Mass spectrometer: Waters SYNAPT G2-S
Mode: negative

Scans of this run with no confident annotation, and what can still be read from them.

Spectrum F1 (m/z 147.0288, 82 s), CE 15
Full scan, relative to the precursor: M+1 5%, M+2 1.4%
85.030	999	C4H5O2- (loss of CH2O3)
85.034	974
Ion C5H7O5-, likely [M-H]- of C5H8O5; structure open. A better scan would help confirm this. Confidence 0.85.
Ranked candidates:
Citramalic acid, CC(O)(CC(=O)O)C(=O)O as [M-H]-, p=0.33
Pyruvic acid, CC(=O)C(=O)O as [M+CH3COO]-, p=0.11
3-formyl-3,4-dihydroxybutanoic acid, O=CC(O)(CO)CC(=O)O as [M-H]-, p=0.05
other, p=0.51

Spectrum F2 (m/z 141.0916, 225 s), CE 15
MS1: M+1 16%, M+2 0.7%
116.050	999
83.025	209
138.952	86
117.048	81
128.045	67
Tentative composition C8H13O2-.

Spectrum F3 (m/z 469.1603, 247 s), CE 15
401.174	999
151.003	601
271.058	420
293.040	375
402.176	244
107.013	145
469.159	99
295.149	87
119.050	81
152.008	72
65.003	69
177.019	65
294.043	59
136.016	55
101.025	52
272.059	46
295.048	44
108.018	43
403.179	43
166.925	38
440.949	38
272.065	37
Ranked ion formulas (unconfirmed): C24H25N2O8-, score 0.15. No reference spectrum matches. The spectrum may be mixed.

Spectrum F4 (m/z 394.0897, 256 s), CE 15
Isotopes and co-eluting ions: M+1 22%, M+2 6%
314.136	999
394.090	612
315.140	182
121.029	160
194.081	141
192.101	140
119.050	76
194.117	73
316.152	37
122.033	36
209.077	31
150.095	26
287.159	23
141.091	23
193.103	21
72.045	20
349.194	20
Mass differences fit SO3 to 314.136. Ranked ion formulas (unconfirmed): C17H20N3O4S2-, score 0.40. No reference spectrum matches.

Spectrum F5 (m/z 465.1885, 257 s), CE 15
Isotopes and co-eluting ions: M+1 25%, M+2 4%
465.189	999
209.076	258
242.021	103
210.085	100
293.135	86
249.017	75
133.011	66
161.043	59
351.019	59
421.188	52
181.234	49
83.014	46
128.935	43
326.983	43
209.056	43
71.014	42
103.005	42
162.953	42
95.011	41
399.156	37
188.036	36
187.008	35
No confident formula. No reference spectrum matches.

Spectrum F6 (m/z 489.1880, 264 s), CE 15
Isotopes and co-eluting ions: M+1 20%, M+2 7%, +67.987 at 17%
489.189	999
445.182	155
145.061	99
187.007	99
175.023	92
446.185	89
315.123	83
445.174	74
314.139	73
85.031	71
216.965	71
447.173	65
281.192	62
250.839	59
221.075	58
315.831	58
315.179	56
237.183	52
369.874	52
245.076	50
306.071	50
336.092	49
Mass differences fit HNCO to 446.185. No confident formula. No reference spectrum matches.

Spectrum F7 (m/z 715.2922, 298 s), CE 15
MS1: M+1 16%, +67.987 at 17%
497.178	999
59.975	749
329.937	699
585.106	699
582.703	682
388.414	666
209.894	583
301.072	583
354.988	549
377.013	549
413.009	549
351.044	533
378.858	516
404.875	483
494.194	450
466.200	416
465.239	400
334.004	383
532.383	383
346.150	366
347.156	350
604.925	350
No confident formula. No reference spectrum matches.

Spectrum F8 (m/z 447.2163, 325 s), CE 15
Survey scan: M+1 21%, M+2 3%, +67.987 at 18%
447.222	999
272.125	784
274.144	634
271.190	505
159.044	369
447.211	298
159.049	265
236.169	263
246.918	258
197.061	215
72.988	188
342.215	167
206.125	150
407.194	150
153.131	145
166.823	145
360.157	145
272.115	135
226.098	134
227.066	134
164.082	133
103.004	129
No confident formula. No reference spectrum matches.

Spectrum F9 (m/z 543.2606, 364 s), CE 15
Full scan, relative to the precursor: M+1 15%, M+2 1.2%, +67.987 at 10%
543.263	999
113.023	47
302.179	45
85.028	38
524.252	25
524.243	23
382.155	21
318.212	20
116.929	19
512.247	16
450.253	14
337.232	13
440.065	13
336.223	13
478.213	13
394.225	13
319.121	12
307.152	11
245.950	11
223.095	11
Tentative composition C27H41O11-. What was isolated is the M+2 isotope of that ion.

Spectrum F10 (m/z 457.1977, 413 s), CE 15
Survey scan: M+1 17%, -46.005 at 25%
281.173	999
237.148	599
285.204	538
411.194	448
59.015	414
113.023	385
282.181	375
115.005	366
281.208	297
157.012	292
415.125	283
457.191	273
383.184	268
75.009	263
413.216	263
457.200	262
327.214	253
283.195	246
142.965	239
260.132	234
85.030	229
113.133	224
Tentative composition C24H29N2O7-.

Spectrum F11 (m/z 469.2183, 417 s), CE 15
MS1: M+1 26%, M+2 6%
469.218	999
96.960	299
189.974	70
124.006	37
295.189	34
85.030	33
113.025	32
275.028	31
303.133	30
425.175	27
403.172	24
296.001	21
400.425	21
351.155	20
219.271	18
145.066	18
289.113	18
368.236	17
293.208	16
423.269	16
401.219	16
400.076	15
No confident formula. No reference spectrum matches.

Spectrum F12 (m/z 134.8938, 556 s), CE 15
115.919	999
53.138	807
Reads as inorganic or metal-containing ion. A better scan would help confirm this. Confidence 0.73. The spectrum may be mixed.

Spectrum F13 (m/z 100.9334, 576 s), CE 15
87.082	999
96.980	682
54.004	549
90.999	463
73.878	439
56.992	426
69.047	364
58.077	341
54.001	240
No confident formula. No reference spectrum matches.
